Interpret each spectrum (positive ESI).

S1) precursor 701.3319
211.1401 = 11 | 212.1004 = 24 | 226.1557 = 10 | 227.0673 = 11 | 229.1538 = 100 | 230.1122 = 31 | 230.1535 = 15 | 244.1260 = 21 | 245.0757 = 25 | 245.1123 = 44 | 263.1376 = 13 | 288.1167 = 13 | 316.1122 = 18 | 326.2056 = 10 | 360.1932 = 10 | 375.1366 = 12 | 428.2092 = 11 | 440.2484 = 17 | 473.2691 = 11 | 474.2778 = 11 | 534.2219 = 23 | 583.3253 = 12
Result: Candidate ion formulas, none certain: C40H44F3N4O4+ (100% of fragment height). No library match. tR 6.3 min.

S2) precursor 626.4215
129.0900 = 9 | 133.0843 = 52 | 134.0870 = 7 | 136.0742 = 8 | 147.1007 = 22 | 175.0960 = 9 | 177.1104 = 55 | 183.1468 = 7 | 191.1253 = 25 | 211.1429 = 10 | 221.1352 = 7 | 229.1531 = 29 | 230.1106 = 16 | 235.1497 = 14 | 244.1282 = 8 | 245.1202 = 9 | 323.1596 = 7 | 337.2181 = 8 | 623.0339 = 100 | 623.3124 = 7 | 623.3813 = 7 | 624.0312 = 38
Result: By mass alone: 147.1007 C7H15O3+. Formula: undetermined. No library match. tR 6.3 min.

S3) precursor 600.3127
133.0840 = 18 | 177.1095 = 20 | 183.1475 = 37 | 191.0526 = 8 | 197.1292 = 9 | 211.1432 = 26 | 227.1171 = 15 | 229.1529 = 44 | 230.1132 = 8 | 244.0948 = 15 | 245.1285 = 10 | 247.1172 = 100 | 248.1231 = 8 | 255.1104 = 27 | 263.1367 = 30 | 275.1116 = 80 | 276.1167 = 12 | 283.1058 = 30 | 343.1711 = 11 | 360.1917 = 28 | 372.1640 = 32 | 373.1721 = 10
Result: Ion formula probably C29H42N7O7+. tR 6.3 min.
Annotated peaks: 183.1475 = C10H19N2O+ | 191.0526 = C7H11O6+ | 197.1292 = C15H17+ | 211.1432 = C11H19N2O2+ | 227.1171 = C14H15N2O+ | 229.1529 = C11H21N2O3+ | 230.1132 = C10H12N7+ | 244.0948 = C14H14NO3+ | 245.1285 = C19H17+ | 247.1172 = C12H15N4O2+ | 255.1104 = C15H15N2O2+ | 263.1367 = C14H19N2O3+ | 283.1058 = C16H15N2O3+ | 372.1640 = C18H22N5O4+ | 373.1721 = C20H25N2O5+

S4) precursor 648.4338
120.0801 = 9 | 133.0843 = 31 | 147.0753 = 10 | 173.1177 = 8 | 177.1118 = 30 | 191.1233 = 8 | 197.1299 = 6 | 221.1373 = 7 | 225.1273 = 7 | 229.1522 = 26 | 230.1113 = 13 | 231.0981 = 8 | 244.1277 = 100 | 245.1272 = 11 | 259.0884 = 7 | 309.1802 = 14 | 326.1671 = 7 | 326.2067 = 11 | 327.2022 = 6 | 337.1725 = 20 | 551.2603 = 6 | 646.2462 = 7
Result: By mass alone: 120.0801 C8H10N+. Formula: undetermined. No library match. tR 6.6 min.

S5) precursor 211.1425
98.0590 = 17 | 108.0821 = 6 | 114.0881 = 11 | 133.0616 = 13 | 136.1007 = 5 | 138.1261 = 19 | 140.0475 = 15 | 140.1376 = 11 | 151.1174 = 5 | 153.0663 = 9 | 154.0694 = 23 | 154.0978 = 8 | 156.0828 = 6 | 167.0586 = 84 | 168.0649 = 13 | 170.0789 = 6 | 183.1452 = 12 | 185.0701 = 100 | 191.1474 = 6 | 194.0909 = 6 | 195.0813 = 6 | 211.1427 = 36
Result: Ion formula probably C11H19N2O2+. Much of the strong signal is not assigned to this ion. tR 6.7 min.

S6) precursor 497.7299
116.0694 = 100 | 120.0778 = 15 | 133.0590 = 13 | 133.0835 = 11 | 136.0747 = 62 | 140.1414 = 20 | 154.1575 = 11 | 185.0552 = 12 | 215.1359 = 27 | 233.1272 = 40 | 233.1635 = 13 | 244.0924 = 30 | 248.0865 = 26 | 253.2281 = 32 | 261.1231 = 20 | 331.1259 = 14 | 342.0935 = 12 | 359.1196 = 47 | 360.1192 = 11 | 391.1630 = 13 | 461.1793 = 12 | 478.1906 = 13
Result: By mass alone: 154.1575 C10H20N+, 140.1414 C9H18N+, 116.0694 C5H10NO2+. Formula: undetermined. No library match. tR 6.7 min.

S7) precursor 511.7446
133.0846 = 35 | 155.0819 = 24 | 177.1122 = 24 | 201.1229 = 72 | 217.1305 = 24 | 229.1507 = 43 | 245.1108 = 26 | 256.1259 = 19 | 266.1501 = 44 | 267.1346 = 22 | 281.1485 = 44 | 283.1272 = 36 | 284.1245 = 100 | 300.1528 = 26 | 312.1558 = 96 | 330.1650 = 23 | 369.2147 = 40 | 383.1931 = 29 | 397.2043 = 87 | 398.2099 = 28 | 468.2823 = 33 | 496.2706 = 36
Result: Formula: undetermined. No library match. tR 6.8 min.

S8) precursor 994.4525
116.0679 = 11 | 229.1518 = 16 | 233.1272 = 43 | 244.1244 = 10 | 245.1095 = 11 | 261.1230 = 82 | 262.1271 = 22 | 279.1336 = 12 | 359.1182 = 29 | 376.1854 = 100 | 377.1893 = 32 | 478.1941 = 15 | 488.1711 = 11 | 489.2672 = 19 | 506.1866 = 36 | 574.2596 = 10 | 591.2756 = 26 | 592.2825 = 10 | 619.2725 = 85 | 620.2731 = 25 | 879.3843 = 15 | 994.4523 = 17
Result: Ion formula probably C47H64N9O15+. tR 6.8 min.
Annotated peaks: 229.1518 = C11H21N2O3+ | 233.1272 = C13H17N2O2+ | 994.4523 = C47H64N9O15+ precursor

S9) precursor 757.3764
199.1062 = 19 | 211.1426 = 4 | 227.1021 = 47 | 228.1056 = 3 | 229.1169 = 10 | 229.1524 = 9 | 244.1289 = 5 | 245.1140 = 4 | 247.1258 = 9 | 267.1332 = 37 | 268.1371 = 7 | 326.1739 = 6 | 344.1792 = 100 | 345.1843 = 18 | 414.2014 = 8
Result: Ion formula probably C37H53N6O11+. tR 6.8 min.
Annotated peaks: 199.1062 = C9H15N2O3+ | 229.1524 = C11H21N2O3+ | 247.1258 = C10H19N2O5+ | 326.1739 = C20H24NO3+ | 344.1792 = C15H26N3O6+

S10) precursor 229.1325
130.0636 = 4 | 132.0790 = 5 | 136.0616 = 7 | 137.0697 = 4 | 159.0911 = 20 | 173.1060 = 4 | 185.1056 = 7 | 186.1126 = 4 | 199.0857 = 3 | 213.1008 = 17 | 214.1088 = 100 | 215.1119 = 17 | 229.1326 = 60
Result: [M+H]+ of C14H16N2O, probably Aureusimine B, CC(C)c1ncc(Cc2ccccc2)[nH]c1=O. tR 6.8 min.
Annotated peaks: 130.0636 = C9H8N+ (C5H9NO lost) | 132.0790 = C9H10N+ (C5H7NO lost) | 137.0697 = C7H9N2O+ (*c1cnc(C(C)C)c(=O)[nH]1) | 159.0911 = C10H11N2+ (C4H6O lost) | 185.1056 = C12H13N2+ (C2H4O lost) | 213.1008 = C13H13N2O+ (CH4 lost) | 214.1088 = C13H14N2O+• | 229.1326 = C14H17N2O+ precursor
Ranked candidates for C14H16N2O [M+H]+: Aureusimine B, CC(C)c1ncc(Cc2ccccc2)[nH]c1=O (0.72) | not listed (0.28)

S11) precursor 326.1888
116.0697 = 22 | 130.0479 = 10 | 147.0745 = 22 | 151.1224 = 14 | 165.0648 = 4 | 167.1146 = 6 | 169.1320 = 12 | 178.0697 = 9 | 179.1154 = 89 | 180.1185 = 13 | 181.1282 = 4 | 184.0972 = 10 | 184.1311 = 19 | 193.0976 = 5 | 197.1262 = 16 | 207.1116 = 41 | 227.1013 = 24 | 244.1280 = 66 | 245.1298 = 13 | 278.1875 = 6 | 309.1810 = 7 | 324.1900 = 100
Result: By mass alone: 151.1224 C9H15N2+, 147.0745 C5H11N2O3+, 116.0697 C5H10NO2+. Formula: undetermined. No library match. tR 6.9 min.

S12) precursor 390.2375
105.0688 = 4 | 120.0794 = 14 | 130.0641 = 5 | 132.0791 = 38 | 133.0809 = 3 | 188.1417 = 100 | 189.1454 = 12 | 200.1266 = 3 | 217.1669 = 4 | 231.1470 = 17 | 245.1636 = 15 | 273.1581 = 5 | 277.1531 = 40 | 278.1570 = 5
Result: Ion formula probably C21H32N3O4+. tR 6.9 min.
Annotated peaks: 120.0794 = C8H10N+ | 130.0641 = C9H8N+ | 132.0791 = C9H10N+ | 188.1417 = C13H18N+ | 231.1470 = C14H19N2O+ | 245.1636 = C15H21N2O+ | 273.1581 = C16H21N2O2+ | 277.1531 = C15H21N2O3+

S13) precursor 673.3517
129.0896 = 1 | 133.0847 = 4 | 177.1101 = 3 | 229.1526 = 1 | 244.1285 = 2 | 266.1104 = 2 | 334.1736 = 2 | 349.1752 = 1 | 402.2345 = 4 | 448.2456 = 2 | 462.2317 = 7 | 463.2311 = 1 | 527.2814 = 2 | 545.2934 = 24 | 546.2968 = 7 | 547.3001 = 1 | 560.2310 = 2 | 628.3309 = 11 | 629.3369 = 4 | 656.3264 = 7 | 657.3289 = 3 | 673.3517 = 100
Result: Ion C31H50N6NaO9+, likely [M+Na]+ of C31H50N6O9; structure open. tR 6.9 min.
Annotated peaks: 129.0896 = C7H13O2+ | 560.2310 = C24H35N5NaO9+ | 673.3517 = C31H50N6NaO9+ precursor

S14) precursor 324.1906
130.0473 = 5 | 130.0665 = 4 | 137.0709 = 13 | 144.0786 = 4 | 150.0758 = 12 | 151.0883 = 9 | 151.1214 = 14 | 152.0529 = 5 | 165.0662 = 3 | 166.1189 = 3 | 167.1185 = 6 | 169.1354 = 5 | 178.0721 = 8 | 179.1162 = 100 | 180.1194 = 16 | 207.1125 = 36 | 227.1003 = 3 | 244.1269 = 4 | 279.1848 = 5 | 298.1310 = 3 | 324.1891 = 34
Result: Ion formula C16H26N3O4+; adduct and structure open. A better scan would help confirm this. tR 6.9 min.
Annotated peaks: 150.0758 = C5H12NO4+ | 151.1214 = C9H15N2+ | 179.1162 = C10H15N2O+ | 324.1891 = C16H26N3O4+ precursor

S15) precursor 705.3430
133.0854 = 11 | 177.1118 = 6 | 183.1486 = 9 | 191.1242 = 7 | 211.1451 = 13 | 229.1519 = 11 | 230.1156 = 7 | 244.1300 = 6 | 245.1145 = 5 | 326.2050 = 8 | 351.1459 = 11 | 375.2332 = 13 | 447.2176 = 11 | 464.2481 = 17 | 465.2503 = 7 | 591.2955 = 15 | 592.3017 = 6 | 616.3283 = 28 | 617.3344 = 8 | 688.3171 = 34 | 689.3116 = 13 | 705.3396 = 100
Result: By mass alone: 133.0854 C6H13O3+. Commonly read as 133.0854 (polyethylene glycol unit), though other structures fit. Candidate ion formulas, none certain: C42H49N4O4S+ (100% of fragment height); C38H49N4O9+ (100% of fragment height). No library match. tR 6.9 min.

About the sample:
Sample origin: Staphylococcus aureus
Instrument: maXis
Material: culture supernatant XAD16 extract
Setting: anaerobic culture
Strain: JE2
Treatment: monoculture
Method: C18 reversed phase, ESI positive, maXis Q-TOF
Medium: BHI liquid medium
Project: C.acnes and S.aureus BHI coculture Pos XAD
